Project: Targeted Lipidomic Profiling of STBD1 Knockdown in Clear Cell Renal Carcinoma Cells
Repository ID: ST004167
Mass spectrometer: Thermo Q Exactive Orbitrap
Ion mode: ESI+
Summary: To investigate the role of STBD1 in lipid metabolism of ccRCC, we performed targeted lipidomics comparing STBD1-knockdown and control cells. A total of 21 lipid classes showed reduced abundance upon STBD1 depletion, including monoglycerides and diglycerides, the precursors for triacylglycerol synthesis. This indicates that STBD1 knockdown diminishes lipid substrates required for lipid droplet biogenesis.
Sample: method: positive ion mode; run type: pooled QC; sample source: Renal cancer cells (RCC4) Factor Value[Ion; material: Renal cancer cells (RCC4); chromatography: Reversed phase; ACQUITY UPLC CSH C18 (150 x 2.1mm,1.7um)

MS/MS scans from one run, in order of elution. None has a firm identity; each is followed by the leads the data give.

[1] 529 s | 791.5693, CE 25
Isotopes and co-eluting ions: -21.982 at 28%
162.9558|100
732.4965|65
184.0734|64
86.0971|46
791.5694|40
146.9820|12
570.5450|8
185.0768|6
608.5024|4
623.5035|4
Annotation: Tentative composition C45H80N2O7P+. Another ion of the same compound would help confirm this.

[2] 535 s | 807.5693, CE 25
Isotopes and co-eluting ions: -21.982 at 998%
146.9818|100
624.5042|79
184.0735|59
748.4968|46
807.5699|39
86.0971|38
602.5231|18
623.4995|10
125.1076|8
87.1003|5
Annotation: Probably PC O-36:4;O, C44H82NO8P, as [M+Na]+. The selected precursor is its M+1 isotope peak.

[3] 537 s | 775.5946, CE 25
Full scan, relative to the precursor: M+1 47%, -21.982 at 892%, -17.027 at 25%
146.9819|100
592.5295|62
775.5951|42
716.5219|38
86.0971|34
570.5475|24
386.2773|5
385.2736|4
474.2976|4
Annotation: Tentative composition C42H84N2O8P+. Another ion of the same compound would help confirm this.

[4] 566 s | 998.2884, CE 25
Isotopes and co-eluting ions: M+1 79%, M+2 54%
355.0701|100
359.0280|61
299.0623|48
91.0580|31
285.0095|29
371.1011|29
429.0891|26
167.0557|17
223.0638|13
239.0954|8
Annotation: Likely siloxane background ion.

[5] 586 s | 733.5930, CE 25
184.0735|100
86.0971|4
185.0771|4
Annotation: Lipid PC O-33:1 (C41H82NO7P, [M+H]+); chains and positions are not fixed. The selected precursor is its M+1 isotope peak. The spectrum may be mixed.

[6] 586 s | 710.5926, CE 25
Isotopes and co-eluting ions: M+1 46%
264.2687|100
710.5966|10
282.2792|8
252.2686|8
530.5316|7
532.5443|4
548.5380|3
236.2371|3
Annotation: Composition C42H80NO7+; not identified further.

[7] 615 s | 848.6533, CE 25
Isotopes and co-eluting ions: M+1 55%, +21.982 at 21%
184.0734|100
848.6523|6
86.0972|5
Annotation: C50H91NO7P+; most likely C50H90NO7P as [M+H]+. No structure assigned.
Peak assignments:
m/z 86.0972 C5H12N+
m/z 184.0734 C5H15NO4P+
m/z 848.6523 precursor

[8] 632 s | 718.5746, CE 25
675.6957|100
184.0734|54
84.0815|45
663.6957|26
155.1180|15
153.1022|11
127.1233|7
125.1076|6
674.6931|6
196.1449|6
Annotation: Tentative composition C40H81NO7P+. The spectrum may be mixed.

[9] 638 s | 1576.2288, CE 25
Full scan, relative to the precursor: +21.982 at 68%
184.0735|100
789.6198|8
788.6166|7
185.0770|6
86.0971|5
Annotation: Lipid PC 36:1 (C44H86NO8P, [2M+H]+); chains and positions are not fixed. Another ion of the same compound would help confirm this.
Peak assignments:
m/z 86.0971 C5H12N+
m/z 184.0735 C5H15NO4P+

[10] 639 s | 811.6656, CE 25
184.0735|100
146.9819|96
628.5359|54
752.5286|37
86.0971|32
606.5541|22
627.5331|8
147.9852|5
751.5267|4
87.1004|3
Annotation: Lipid SM 42:3;O2 (C47H91N2O6P, [M+H]+); chains and positions are not fixed. The spectrum may be mixed.

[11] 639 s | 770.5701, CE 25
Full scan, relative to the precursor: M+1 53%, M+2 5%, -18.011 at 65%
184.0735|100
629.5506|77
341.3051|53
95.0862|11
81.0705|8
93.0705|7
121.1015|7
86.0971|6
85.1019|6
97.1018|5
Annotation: Composition C43H81NO8P+; not identified further.

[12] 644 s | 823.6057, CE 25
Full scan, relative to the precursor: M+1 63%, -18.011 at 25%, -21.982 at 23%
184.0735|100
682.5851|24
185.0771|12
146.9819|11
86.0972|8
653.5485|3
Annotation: Tentative composition C47H85NO8P+. The selected precursor is its M+1 isotope peak.

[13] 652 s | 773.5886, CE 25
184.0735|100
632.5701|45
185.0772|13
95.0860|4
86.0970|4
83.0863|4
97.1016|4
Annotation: Composition C43H83NO8P+; not identified further. The selected precursor is its M+1 isotope peak. The spectrum may be mixed.

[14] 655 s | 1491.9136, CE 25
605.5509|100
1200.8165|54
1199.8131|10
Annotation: Tentative composition C73H133N3NaO26+. The selected precursor is its M+1 isotope peak. The spectrum may be mixed.

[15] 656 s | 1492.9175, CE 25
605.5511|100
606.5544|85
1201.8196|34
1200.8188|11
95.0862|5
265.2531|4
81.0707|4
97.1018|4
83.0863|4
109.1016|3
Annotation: Tentative composition C73H133N3NaO26+. The selected precursor is its M+2 isotope peak. The spectrum may be mixed.

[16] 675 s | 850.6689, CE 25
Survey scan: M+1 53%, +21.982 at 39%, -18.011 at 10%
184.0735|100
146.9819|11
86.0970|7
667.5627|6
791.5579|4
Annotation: Probably PC O-42:5, C50H92NO7P, as [M+H]+.
Peak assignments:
m/z 86.0970 C5H12N+
m/z 184.0735 C5H15NO4P+

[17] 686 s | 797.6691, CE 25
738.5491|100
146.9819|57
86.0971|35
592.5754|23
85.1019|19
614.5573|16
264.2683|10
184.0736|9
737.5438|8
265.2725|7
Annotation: Tentative composition C47H90NO8+. The selected precursor is its M+1 isotope peak. The spectrum may be mixed.

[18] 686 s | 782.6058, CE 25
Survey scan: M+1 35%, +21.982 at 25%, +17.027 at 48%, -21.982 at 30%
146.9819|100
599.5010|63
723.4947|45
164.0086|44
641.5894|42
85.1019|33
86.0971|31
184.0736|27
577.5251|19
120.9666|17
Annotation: Neutral losses: C2H8NO4P to 641.5894. Low-mass fragments fit 86.0971 C5H12N+, 85.1019 C6H13+.

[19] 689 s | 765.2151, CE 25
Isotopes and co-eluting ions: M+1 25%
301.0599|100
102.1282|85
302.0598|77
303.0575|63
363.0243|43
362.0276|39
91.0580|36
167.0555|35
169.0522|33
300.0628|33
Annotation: Low-mass fragments fit 102.1282 C6H16N+.

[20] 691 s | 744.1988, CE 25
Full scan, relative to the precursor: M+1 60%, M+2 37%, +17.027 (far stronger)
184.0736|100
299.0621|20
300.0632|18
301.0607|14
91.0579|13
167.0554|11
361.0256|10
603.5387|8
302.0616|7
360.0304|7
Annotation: Tentative formulas, best first: C35H39ClN3O11S+, score 0.13.

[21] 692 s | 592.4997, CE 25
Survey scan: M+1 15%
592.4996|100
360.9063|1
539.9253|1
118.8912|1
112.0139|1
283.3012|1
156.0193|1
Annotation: Tentative composition C35H68NaO5+. The selected precursor is its M+1 isotope peak.

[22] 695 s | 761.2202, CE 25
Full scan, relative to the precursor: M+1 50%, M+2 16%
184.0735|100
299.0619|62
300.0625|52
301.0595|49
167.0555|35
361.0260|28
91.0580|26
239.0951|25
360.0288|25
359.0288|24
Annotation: No confident match or formula.

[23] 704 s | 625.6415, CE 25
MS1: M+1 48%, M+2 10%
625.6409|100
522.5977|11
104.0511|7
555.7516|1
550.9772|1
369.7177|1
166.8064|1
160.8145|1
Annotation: Likely inorganic or metal-containing ion.

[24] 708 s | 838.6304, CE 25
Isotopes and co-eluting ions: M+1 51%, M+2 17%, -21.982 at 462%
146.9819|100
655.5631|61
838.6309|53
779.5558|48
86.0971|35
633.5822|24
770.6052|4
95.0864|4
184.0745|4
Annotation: Probably PC 38:1, C46H90NO8P, as [M+Na]+. Another ion of the same compound would help confirm this.
Peak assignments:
m/z 86.0971 C5H12N+
m/z 146.9819 C2H5NaO4P+
m/z 633.5822 C39H78NaO4+
m/z 770.6052 C42H86NNaO7P+ (C4H4O lost)
m/z 838.6309 precursor

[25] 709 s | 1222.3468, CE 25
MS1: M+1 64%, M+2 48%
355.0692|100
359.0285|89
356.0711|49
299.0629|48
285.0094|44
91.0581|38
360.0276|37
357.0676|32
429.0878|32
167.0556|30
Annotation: Likely siloxane background ion.

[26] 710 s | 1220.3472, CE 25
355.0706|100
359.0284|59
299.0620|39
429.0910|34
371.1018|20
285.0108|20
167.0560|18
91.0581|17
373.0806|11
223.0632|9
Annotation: Likely siloxane background ion.

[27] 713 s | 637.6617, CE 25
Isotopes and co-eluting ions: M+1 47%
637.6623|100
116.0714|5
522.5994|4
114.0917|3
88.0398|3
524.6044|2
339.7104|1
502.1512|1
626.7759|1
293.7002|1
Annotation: Tentative formulas, best first: C41H85N2O2+, score 0.67. The first would be C41H84N2O2 as [M+H]+. If C41H85N2O2+: assigned ions: 522.5994 C36H76N+, 116.0714 C5H10NO2+, 114.0917 C6H12NO+, 88.0398 C3H6NO2+.

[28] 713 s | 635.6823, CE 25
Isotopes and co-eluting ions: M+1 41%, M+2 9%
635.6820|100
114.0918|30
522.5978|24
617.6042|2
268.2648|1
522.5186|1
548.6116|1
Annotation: Tentative formulas, best first: C42H87N2O+, score 0.75. The first would be C42H86N2O as [M+H]+. If C42H87N2O+: fragment formulas: 522.5978 C36H76N+, 268.2648 C17H34NO+, 114.0918 C6H12NO+.

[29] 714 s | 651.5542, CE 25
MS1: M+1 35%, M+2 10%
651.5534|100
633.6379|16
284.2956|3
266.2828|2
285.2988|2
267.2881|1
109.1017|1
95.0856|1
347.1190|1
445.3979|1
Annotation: Low-mass fragments fit 109.1017 C8H13+, 95.0856 C7H11+.

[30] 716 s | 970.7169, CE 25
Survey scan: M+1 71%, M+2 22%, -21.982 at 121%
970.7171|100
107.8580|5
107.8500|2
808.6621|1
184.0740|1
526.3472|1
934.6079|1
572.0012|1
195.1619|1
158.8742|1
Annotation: Composition C52H101NNaO13+; not identified further. Another ion of the same compound would help confirm this.

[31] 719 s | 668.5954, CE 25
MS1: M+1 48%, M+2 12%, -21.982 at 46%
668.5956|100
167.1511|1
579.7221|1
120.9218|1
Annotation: Composition C42H79NNaO3+; not identified further. Another ion of the same compound would help confirm this.

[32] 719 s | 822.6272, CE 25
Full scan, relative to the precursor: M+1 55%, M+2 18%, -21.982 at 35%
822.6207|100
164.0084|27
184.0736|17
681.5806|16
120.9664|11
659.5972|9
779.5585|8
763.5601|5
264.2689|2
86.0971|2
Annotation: Low-mass fragments fit 86.0971 C5H12N+.

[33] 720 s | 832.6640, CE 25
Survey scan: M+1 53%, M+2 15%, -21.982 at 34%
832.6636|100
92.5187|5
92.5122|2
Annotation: Composition C48H91NNaO8+; not identified further. Another ion of the same compound would help confirm this.

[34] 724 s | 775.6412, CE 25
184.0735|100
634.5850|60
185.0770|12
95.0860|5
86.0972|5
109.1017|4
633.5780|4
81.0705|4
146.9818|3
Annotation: Lipid PC O-36:1 (C44H88NO7P, [M+H]+); chains and positions are not fixed. The selected precursor is its M+1 isotope peak. The spectrum may be mixed.
